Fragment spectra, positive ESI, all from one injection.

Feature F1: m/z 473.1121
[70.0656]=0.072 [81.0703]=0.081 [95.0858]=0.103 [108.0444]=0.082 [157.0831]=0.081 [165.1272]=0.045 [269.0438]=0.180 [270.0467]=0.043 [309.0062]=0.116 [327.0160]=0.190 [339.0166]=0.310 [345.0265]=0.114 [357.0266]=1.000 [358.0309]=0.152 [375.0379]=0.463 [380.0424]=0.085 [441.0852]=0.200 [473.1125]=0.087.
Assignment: By mass alone: 108.0444 C6H6NO+, 95.0858 C7H11+. No confident formula. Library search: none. Retention time: 46.5 min.

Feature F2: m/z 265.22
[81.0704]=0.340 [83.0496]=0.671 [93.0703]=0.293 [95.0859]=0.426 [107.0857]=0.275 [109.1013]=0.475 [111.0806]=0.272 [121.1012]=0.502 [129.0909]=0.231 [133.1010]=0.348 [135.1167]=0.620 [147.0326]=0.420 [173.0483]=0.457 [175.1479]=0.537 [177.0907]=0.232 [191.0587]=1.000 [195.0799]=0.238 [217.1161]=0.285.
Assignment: No confident formula. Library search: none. Retention time: 46.3 min.

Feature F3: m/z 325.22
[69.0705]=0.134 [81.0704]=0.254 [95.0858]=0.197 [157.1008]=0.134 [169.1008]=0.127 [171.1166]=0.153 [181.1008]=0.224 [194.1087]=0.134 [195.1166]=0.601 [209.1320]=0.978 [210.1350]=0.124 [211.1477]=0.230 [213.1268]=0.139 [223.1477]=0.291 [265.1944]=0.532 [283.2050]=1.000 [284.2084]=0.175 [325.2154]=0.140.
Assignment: By mass alone: 95.0858 C7H11+. No confident formula. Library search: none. Retention time: 46.6 min.

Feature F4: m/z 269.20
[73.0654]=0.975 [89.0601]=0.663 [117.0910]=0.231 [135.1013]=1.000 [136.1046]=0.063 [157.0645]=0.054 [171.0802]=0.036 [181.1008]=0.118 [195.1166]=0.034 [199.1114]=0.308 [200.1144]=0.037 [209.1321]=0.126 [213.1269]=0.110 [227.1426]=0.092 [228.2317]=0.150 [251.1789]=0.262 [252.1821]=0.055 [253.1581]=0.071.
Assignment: The ion at 135.1013 would be the monomer if this is a proton-bound dimer. No confident formula. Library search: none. Retention time: 46.7 min.

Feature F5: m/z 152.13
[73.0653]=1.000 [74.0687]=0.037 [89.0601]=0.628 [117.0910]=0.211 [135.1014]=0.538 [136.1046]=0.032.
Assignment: No confident formula. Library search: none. Retention time: 46.6 min.

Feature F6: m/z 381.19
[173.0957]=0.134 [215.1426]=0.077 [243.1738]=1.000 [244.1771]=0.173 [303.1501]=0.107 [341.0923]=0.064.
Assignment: No confident formula. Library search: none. Retention time: 46.7 min.

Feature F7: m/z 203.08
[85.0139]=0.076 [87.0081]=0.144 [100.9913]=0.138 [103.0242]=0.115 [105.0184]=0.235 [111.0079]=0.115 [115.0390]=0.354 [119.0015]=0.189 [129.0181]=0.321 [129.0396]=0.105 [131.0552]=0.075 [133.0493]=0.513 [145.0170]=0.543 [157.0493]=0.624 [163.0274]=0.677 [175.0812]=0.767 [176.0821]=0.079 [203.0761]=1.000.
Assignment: By mass alone: 157.0493 C7H9O4+, 133.0493 C5H9O4+, 129.0181 C5H5O4+. No confident formula. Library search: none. Retention time: 46.5 min.

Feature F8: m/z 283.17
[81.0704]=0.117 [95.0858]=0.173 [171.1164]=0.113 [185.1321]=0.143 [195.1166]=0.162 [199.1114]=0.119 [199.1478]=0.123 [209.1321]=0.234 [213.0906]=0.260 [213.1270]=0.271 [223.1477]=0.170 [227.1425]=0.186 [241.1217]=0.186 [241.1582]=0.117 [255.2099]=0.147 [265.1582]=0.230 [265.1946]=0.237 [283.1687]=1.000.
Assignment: By mass alone: 171.1164 C13H15+, 95.0858 C7H11+. No confident formula. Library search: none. Retention time: 46.5 min.

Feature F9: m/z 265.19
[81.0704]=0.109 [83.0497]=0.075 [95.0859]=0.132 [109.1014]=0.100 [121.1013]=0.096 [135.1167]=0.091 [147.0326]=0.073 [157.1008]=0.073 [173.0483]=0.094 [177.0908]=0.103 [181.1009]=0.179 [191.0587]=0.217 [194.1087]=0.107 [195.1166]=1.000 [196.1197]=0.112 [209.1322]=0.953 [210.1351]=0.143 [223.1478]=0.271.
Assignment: By mass alone: 135.1167 C10H15+, 121.1013 C9H13+, 109.1014 C8H13+. No confident formula. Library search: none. Retention time: 46.5 min.

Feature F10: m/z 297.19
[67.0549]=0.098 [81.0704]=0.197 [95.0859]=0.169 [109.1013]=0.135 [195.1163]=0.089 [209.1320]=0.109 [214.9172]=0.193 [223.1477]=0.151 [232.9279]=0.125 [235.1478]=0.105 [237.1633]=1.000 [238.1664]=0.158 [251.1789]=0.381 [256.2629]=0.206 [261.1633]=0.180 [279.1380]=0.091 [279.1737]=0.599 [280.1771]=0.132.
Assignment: By mass alone: 109.1013 C8H13+, 95.0859 C7H11+. No confident formula. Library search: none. Retention time: 46.2 min.

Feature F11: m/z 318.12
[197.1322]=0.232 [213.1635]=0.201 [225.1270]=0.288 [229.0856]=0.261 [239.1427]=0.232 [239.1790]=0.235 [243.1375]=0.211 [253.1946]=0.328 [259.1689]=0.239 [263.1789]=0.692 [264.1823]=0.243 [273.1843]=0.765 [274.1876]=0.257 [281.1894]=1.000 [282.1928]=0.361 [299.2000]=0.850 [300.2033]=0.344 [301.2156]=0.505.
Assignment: No confident formula. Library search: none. Retention time: 46.5 min.

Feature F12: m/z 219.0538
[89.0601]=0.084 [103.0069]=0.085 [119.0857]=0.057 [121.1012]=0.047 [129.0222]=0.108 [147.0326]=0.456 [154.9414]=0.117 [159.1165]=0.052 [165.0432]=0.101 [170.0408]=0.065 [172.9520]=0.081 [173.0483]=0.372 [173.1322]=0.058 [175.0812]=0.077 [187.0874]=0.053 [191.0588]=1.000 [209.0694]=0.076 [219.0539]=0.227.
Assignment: No confident formula. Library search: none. Retention time: 46.6 min.

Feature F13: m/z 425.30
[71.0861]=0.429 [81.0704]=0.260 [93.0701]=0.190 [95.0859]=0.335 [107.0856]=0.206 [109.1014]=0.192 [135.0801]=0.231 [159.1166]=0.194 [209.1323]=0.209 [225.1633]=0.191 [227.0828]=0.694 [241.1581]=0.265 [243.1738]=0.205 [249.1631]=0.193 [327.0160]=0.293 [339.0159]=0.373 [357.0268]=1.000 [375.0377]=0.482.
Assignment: By mass alone: 159.1166 C12H15+, 135.0801 C9H11O+, 109.1014 C8H13+, 107.0856 C8H11+, 95.0859 C7H11+, 93.0701 C7H9+. No confident formula. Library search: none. Retention time: 46.5 min.

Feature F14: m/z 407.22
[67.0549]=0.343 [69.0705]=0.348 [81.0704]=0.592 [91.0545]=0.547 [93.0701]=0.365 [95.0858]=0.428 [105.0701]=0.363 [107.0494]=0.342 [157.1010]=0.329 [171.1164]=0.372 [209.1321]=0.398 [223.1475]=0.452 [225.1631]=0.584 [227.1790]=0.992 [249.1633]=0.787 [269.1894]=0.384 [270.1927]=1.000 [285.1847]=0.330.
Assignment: By mass alone: 171.1164 C13H15+, 157.1010 C12H13+, 107.0494 C7H7O+, 105.0701 C8H9+, 95.0858 C7H11+, 93.0701 C7H9+, 91.0545 C7H7+. Commonly read as 91.0545 (benzyl or tropylium), though other structures fit. No confident formula. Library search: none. Retention time: 46.2 min.

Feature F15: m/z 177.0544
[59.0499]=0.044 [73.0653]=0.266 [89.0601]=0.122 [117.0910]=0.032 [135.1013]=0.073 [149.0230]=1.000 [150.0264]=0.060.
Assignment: By mass alone: 89.0601 C4H9O2+. No confident formula. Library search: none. Retention time: 46.3 min.

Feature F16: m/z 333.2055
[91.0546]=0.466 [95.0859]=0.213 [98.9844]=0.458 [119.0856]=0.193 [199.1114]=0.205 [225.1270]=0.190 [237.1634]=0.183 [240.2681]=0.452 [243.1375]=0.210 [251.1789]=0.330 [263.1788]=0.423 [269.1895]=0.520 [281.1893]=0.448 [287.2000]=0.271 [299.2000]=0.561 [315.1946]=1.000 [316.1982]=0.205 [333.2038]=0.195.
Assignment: By mass alone: 119.0856 C9H11+, 95.0859 C7H11+. No confident formula. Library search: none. Retention time: 46.3 min.

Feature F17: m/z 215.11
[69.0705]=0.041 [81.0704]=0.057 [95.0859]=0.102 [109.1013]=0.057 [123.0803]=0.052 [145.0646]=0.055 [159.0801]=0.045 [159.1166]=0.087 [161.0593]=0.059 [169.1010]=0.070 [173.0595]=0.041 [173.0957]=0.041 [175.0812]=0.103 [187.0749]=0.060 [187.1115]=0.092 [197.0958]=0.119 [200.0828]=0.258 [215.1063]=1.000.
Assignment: By mass alone: 123.0803 C8H11O+, 109.1013 C8H13+, 95.0859 C7H11+. No confident formula. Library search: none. Retention time: 46.0 min.

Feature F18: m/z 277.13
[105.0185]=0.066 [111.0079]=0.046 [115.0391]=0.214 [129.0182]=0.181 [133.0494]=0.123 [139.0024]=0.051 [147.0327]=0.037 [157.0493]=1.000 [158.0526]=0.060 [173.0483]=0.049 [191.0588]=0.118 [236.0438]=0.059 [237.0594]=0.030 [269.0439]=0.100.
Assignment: By mass alone: 133.0494 C5H9O4+, 129.0182 C5H5O4+, 115.0391 C5H7O3+, 105.0185 C3H5O4+. No confident formula. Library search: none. Retention time: 46.6 min.

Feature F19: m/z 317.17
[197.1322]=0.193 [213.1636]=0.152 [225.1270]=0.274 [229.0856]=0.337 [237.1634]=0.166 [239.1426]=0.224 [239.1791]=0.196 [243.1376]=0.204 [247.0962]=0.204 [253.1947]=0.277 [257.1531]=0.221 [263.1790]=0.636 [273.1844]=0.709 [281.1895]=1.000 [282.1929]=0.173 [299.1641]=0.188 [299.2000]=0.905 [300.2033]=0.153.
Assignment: No confident formula. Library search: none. Retention time: 46.5 min.

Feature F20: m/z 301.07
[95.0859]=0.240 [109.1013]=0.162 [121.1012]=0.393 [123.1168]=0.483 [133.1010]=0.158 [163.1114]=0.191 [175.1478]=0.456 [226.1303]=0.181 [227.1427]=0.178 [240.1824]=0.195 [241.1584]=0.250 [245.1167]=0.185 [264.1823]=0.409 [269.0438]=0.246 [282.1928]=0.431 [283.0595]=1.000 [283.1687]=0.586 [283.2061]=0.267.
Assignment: By mass alone: 133.1010 C10H13+, 95.0859 C7H11+. No confident formula. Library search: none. Retention time: 46.1 min.

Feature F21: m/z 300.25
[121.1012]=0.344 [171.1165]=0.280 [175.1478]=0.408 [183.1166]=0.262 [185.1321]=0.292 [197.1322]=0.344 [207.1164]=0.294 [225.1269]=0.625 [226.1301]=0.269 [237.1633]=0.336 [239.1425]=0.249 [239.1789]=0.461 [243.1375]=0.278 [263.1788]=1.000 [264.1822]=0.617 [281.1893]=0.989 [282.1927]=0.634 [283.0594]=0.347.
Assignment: No confident formula. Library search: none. Retention time: 46.0 min.

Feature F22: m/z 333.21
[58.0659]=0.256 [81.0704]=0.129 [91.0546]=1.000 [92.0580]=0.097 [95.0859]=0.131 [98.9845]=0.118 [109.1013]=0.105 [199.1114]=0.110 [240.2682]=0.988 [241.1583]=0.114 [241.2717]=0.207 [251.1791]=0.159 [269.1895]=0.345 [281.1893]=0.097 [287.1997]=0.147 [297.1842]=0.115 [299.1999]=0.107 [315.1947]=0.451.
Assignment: By mass alone: 109.1013 C8H13+, 95.0859 C7H11+. No confident formula. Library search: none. Retention time: 46.7 min.

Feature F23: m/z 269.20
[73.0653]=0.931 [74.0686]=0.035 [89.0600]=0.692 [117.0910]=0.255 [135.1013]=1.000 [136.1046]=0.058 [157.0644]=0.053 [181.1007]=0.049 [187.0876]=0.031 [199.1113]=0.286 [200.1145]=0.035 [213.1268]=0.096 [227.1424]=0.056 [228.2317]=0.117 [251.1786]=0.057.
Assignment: The ion at 135.1013 would be the monomer if this is a proton-bound dimer. No confident formula. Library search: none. Retention time: 46.3 min.

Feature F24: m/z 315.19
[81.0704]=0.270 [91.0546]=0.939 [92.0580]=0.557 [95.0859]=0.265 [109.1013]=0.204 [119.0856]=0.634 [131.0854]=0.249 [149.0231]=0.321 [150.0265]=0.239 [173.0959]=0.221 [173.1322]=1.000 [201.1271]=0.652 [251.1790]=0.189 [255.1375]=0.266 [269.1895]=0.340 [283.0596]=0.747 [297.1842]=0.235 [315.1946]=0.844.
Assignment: By mass alone: 173.1322 C13H17+, 131.0854 C10H11+, 119.0856 C9H11+, 109.1013 C8H13+, 95.0859 C7H11+. No confident formula. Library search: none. Retention time: 46.1 min.

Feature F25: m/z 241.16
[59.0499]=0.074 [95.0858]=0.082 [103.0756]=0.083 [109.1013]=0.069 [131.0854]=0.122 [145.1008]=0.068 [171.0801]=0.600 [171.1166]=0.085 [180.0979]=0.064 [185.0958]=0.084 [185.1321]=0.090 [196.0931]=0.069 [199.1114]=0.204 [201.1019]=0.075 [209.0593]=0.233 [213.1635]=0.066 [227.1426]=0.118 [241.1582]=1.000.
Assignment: By mass alone: 171.1166 C13H15+, 145.1008 C11H13+, 131.0854 C10H11+, 109.1013 C8H13+, 95.0858 C7H11+. No confident formula. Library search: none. Retention time: 46.2 min.

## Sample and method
Organism: Aspergillus wentii
Mass spectrometer: Q Exactive
Title: FAC-MS A terreus
